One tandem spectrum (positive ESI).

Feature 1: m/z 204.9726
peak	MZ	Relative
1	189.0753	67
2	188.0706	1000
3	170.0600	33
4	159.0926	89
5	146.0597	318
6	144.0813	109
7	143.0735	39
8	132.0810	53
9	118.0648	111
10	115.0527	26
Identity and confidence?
No confident formula. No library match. RT = 108 s

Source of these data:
Organism: Homo sapiens
Mass spectrometer: maXis impact HD
This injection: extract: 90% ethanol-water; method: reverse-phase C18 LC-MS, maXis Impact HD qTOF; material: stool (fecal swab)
Project: American Gut Phase 1 - Metabolomics
MassIVE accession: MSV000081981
